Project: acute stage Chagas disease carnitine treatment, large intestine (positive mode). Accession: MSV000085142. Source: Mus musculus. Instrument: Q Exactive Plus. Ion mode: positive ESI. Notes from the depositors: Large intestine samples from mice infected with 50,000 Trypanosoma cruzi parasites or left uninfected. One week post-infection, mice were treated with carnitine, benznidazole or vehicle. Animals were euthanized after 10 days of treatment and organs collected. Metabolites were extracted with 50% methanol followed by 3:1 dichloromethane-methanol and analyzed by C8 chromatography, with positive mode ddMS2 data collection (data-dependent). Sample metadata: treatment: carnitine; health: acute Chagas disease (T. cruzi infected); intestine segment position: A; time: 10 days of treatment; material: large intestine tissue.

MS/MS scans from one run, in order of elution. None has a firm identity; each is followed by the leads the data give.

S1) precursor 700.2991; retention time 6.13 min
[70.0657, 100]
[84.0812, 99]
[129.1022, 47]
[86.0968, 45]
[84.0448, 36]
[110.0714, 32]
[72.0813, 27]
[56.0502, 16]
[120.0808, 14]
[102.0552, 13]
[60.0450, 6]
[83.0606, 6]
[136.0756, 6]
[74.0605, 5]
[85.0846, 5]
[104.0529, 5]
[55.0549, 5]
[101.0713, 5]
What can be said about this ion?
Low-mass fragments fit 120.0808 C8H10N+, 110.0714 C5H8N3+, 102.0552 C4H8NO2+, 86.0968 C5H12N+, 84.0812 C5H10N+, 84.0448 C4H6NO+, 83.0606 C4H7N2+, 74.0605 C3H8NO+, 72.0813 C4H10N+, 70.0657 C4H8N+, 60.0450 C2H6NO+, 56.0502 C3H6N+. Possible markers: 110.0714 (histidine immonium), 86.0968 (leucine or isoleucine immonium), 84.0812 (lysine or pipecolate immonium). Ranked ion formulas (unconfirmed): C24H50N3O20+ (score 0.20, explains 92%). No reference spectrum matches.

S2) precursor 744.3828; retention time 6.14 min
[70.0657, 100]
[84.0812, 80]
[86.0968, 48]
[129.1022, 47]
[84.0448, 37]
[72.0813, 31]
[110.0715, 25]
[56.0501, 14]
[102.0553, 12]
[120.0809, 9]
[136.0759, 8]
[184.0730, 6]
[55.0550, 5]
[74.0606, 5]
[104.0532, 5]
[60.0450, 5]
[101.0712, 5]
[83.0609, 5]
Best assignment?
Low-mass fragments fit 120.0809 C8H10N+, 102.0553 C4H8NO2+, 86.0968 C5H12N+, 84.0812 C5H10N+, 84.0448 C4H6NO+, 74.0606 C3H8NO+, 72.0813 C4H10N+, 70.0657 C4H8N+, 56.0501 C3H6N+, 55.0550 C4H7+. Possible markers: 84.0812 (lysine or pipecolate immonium), 84.0448 (glutamate or glutamine fragment), 70.0657 (proline immonium). Formula: undetermined. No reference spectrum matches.

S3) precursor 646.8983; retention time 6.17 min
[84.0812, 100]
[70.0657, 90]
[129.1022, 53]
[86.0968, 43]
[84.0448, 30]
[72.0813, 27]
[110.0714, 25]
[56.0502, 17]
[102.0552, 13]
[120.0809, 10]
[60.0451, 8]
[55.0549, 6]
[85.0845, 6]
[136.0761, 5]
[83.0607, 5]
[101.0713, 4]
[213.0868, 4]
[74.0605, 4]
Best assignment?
Low-mass fragments fit 120.0809 C8H10N+, 102.0552 C4H8NO2+, 86.0968 C5H12N+, 84.0812 C5H10N+, 84.0448 C4H6NO+, 72.0813 C4H10N+, 70.0657 C4H8N+, 60.0451 C2H6NO+, 56.0502 C3H6N+, 55.0549 C4H7+. Possible markers: 86.0968 (leucine or isoleucine immonium), 84.0812 (lysine or pipecolate immonium), 84.0448 (glutamate or glutamine fragment). Formula: undetermined. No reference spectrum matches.

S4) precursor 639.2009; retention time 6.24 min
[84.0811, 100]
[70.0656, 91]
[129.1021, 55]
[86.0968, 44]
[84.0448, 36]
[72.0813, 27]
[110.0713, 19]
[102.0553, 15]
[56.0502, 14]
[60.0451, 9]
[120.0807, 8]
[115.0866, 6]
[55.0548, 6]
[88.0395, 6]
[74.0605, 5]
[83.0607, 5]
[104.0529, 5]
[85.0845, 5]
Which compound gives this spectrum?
Low-mass fragments fit 120.0807 C8H10N+, 115.0866 C5H11N2O+, 110.0713 C5H8N3+, 102.0553 C4H8NO2+, 88.0395 C3H6NO2+, 86.0968 C5H12N+, 84.0811 C5H10N+, 84.0448 C4H6NO+, 83.0607 C4H7N2+, 74.0605 C3H8NO+, 72.0813 C4H10N+, 70.0656 C4H8N+, 60.0451 C2H6NO+, 56.0502 C3H6N+, 55.0548 C4H7+. Possible markers: 110.0713 (histidine immonium), 86.0968 (leucine or isoleucine immonium), 84.0811 (lysine or pipecolate immonium). Formula: undetermined. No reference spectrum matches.

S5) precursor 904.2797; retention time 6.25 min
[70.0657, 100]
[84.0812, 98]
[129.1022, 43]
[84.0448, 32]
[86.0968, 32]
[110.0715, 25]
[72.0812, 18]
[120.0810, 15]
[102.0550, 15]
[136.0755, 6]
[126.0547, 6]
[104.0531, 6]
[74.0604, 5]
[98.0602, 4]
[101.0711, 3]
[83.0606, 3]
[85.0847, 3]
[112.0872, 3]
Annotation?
Low-mass fragments fit 120.0810 C8H10N+, 102.0550 C4H8NO2+, 86.0968 C5H12N+, 84.0812 C5H10N+, 84.0448 C4H6NO+, 74.0604 C3H8NO+, 72.0812 C4H10N+, 70.0657 C4H8N+. Possible markers: 86.0968 (leucine or isoleucine immonium), 84.0812 (lysine or pipecolate immonium), 84.0448 (glutamate or glutamine fragment). Formula: undetermined. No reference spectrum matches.
